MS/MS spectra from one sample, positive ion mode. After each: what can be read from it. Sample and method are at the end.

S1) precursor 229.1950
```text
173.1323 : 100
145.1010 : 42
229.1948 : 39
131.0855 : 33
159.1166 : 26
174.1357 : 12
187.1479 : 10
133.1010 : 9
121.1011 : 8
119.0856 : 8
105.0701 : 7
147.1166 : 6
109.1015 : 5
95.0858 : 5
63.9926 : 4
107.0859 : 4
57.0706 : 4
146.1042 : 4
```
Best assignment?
Fragments with one fitting formula: 173.1323 C13H17+, 159.1166 C12H15+, 145.1010 C11H13+, 131.0855 C10H11+, 119.0856 C9H11+, 109.1015 C8H13+, 105.0701 C8H9+. tR 6.7 min.

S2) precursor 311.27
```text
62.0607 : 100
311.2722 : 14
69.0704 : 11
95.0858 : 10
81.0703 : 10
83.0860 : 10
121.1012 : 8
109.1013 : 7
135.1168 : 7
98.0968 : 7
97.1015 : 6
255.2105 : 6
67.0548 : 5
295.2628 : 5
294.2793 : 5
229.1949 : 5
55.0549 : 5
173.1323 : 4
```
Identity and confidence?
Fragments with one fitting formula: 109.1013 C8H13+, 98.0968 C6H12N+, 97.1015 C7H13+, 95.0858 C7H11+, 83.0860 C6H11+, 81.0703 C6H9+, 69.0704 C5H9+, 67.0548 C5H7+, 62.0607 C2H8NO+. tR 6.7 min.

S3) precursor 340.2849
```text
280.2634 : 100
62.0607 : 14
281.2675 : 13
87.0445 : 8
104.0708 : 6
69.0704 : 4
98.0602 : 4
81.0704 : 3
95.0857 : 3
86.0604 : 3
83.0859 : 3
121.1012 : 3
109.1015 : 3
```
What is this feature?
Fragments with one fitting formula: 104.0708 C4H10NO2+, 87.0445 C4H7O2+, 62.0607 C2H8NO+. tR 6.9 min.

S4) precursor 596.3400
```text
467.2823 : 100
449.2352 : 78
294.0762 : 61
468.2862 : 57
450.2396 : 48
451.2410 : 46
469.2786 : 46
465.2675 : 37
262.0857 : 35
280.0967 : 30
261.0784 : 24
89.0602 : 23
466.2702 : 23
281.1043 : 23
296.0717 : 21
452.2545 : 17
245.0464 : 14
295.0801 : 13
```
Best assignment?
Fragments with one fitting formula: 89.0602 C4H9O2+. Often a marker: 89.0602 (polyethylene glycol unit); isomers are possible. tR 7.0 min.

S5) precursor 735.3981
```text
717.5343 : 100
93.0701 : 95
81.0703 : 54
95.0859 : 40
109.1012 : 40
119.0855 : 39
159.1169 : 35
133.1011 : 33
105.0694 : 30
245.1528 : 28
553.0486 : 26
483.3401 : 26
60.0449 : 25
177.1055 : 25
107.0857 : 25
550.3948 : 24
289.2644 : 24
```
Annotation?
Fragments with one fitting formula: 159.1169 C12H15+, 119.0855 C9H11+, 109.1012 C8H13+, 107.0857 C8H11+, 95.0859 C7H11+, 93.0701 C7H9+, 81.0703 C6H9+, 60.0449 C2H6NO+. tR 7.3 min.

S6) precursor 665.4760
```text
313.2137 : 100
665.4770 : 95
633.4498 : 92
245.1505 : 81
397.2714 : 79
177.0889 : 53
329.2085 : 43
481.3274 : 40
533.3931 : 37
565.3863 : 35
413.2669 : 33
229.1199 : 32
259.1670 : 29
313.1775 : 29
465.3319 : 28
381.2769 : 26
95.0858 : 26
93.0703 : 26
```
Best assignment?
Fragments with one fitting formula: 95.0858 C7H11+, 93.0703 C7H9+. tR 7.4 min.

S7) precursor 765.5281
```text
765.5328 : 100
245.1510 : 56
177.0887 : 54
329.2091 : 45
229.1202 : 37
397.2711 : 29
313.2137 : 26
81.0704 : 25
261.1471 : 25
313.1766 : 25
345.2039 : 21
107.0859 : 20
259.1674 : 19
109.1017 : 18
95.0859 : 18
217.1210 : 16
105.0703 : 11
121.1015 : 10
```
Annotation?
Fragments with one fitting formula: 109.1017 C8H13+, 107.0859 C8H11+, 105.0703 C8H9+, 95.0859 C7H11+, 81.0704 C6H9+. tR 7.4 min.

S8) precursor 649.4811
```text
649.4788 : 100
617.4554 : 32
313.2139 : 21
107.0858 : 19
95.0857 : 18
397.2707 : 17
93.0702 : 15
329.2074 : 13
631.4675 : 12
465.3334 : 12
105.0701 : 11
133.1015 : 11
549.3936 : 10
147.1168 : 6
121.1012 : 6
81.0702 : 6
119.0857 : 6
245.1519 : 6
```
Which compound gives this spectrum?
Fragments with one fitting formula: 119.0857 C9H11+, 107.0858 C8H11+, 105.0701 C8H9+, 95.0857 C7H11+, 93.0702 C7H9+, 81.0702 C6H9+. tR 7.4 min.

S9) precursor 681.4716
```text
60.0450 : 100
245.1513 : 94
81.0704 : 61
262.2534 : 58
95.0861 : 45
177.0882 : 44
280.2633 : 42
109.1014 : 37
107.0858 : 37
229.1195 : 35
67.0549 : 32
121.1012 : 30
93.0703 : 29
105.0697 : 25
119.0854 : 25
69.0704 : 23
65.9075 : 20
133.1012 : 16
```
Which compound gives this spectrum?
Fragments with one fitting formula: 119.0854 C9H11+, 109.1014 C8H13+, 107.0858 C8H11+, 105.0697 C8H9+, 95.0861 C7H11+, 93.0703 C7H9+, 81.0704 C6H9+, 69.0704 C5H9+, 67.0549 C5H7+, 60.0450 C2H6NO+. tR 7.4 min.

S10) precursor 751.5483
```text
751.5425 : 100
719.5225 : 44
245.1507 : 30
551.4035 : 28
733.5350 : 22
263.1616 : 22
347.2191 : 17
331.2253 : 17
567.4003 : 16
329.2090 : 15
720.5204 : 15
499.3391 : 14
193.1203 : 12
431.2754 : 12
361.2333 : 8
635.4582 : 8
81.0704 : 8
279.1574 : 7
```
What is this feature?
Fragments with one fitting formula: 81.0704 C6H9+. tR 7.5 min.

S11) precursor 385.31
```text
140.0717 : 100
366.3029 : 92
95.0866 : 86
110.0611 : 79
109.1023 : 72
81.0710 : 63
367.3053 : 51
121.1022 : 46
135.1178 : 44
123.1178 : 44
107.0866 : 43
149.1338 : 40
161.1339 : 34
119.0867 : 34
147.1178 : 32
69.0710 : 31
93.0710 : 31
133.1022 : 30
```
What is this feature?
Not annotated. tR 7.6 min.

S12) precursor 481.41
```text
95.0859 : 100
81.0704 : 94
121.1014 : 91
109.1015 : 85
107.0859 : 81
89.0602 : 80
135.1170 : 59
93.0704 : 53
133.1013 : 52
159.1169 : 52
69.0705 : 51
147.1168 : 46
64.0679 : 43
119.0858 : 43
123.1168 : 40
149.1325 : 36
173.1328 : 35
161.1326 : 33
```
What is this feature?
Fragments with one fitting formula: 173.1328 C13H17+, 161.1326 C12H17+, 159.1169 C12H15+, 149.1325 C11H17+, 123.1168 C9H15+, 119.0858 C9H11+, 109.1015 C8H13+, 107.0859 C8H11+, 95.0859 C7H11+, 93.0704 C7H9+, 89.0602 C4H9O2+, 81.0704 C6H9+, 69.0705 C5H9+. Often a marker: 89.0602 (polyethylene glycol unit); isomers are possible. tR 7.6 min.

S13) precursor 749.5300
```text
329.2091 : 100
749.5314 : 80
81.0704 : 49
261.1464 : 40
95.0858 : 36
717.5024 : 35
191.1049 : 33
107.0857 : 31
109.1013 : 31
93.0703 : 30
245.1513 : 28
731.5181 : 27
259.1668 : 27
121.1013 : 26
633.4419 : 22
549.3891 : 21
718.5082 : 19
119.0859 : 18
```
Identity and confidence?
Fragments with one fitting formula: 119.0859 C9H11+, 109.1013 C8H13+, 107.0857 C8H11+, 95.0858 C7H11+, 93.0703 C7H9+, 81.0704 C6H9+. tR 7.7 min.

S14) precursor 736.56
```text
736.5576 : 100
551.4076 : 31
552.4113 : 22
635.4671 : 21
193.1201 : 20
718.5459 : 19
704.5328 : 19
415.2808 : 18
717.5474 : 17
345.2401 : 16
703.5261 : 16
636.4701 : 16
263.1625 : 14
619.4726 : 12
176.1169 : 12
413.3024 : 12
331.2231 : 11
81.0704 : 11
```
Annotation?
Fragments with one fitting formula: 81.0704 C6H9+. tR 7.8 min.

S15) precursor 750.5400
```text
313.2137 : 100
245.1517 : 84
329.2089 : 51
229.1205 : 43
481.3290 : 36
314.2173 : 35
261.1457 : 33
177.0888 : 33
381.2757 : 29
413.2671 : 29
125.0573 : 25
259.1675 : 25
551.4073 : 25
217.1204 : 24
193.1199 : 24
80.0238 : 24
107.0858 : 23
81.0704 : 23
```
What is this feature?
Fragments with one fitting formula: 107.0858 C8H11+, 81.0704 C6H9+. tR 7.9 min.

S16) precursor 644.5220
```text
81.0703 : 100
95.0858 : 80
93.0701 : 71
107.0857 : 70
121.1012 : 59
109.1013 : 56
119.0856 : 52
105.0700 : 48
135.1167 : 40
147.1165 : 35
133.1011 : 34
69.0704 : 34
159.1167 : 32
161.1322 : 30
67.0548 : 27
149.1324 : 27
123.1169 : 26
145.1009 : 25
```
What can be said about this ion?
Fragments with one fitting formula: 159.1167 C12H15+, 149.1324 C11H17+, 145.1009 C11H13+, 123.1169 C9H15+, 119.0856 C9H11+, 109.1013 C8H13+, 107.0857 C8H11+, 105.0700 C8H9+, 95.0858 C7H11+, 93.0701 C7H9+, 81.0703 C6H9+, 69.0704 C5H9+, 67.0548 C5H7+. tR 8.1 min.

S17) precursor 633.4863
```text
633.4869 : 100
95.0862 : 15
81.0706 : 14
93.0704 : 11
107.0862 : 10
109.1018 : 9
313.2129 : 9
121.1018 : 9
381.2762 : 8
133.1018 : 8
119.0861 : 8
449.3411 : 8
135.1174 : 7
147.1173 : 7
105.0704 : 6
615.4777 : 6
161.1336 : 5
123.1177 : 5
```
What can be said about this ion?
Fragments with one fitting formula: 119.0861 C9H11+, 109.1018 C8H13+, 107.0862 C8H11+, 105.0704 C8H9+, 95.0862 C7H11+, 93.0704 C7H9+, 81.0706 C6H9+. tR 8.1 min.

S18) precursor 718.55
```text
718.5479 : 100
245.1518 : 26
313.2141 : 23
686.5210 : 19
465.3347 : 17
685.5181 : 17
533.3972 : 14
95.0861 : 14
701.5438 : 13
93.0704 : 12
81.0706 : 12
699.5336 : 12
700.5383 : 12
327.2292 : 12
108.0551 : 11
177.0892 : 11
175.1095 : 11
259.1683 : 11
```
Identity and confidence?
Fragments with one fitting formula: 95.0861 C7H11+, 93.0704 C7H9+, 81.0706 C6H9+. tR 8.2 min.

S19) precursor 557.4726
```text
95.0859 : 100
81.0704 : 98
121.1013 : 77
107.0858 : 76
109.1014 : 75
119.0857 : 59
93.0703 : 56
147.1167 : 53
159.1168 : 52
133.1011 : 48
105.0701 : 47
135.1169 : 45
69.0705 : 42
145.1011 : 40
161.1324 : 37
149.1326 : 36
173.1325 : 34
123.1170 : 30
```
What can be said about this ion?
Fragments with one fitting formula: 173.1325 C13H17+, 161.1324 C12H17+, 159.1168 C12H15+, 149.1326 C11H17+, 145.1011 C11H13+, 123.1170 C9H15+, 119.0857 C9H11+, 109.1014 C8H13+, 107.0858 C8H11+, 105.0701 C8H9+, 95.0859 C7H11+, 93.0703 C7H9+, 81.0704 C6H9+, 69.0705 C5H9+. tR 8.2 min.

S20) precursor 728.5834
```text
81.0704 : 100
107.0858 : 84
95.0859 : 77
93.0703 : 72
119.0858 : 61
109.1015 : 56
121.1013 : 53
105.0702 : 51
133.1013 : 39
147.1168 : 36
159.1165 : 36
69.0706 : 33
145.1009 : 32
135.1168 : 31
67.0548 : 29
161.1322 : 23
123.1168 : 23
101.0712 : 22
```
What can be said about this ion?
Fragments with one fitting formula: 161.1322 C12H17+, 145.1009 C11H13+, 123.1168 C9H15+, 119.0858 C9H11+, 109.1015 C8H13+, 107.0858 C8H11+, 105.0702 C8H9+, 101.0712 C4H9N2O+, 95.0859 C7H11+, 93.0703 C7H9+, 81.0704 C6H9+, 69.0706 C5H9+, 67.0548 C5H7+. tR 8.2 min.

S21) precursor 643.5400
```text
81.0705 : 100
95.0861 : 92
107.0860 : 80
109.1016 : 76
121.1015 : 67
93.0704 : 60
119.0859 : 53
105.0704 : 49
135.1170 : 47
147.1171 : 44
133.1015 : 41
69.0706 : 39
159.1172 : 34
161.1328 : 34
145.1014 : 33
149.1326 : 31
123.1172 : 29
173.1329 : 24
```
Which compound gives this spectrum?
Fragments with one fitting formula: 173.1329 C13H17+, 161.1328 C12H17+, 159.1172 C12H15+, 149.1326 C11H17+, 145.1014 C11H13+, 123.1172 C9H15+, 119.0859 C9H11+, 109.1016 C8H13+, 107.0860 C8H11+, 105.0704 C8H9+, 95.0861 C7H11+, 93.0704 C7H9+, 81.0705 C6H9+. tR 8.2 min.

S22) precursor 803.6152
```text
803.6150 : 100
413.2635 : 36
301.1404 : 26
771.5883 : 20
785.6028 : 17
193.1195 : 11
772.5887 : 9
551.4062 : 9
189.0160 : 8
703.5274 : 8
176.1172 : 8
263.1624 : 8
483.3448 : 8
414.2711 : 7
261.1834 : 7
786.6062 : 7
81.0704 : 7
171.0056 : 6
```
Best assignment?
Fragments with one fitting formula: 81.0704 C6H9+. tR 8.3 min.

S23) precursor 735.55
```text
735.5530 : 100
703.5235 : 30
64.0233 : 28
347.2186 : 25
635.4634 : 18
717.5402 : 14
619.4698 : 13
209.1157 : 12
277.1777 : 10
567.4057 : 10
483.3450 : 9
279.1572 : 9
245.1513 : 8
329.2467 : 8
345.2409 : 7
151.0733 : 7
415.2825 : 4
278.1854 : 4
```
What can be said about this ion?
No annotation. tR 8.3 min.

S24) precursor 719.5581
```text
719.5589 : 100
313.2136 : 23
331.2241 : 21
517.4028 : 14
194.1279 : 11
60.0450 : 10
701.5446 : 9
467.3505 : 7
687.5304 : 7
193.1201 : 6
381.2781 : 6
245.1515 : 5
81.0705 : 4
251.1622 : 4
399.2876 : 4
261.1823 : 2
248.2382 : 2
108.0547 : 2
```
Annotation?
Fragments with one fitting formula: 81.0705 C6H9+, 60.0450 C2H6NO+. tR 8.4 min.

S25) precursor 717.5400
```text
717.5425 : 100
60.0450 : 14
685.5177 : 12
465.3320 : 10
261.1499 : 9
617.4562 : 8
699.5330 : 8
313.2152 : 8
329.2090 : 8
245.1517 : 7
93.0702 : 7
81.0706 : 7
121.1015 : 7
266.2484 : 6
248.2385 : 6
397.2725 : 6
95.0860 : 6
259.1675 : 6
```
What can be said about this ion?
Fragments with one fitting formula: 95.0860 C7H11+, 93.0702 C7H9+, 81.0706 C6H9+, 60.0450 C2H6NO+. tR 8.4 min.

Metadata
Sample origin: Euphorbiaceae
MS platform: Q-Exactive Plus
Preparation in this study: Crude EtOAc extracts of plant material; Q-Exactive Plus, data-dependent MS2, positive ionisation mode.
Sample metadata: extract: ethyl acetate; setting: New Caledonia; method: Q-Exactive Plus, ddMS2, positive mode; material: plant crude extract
Study: New Caledonian Euphorbiaceae part1
Keywords: euphorbiaceae, new-caledonia
Repository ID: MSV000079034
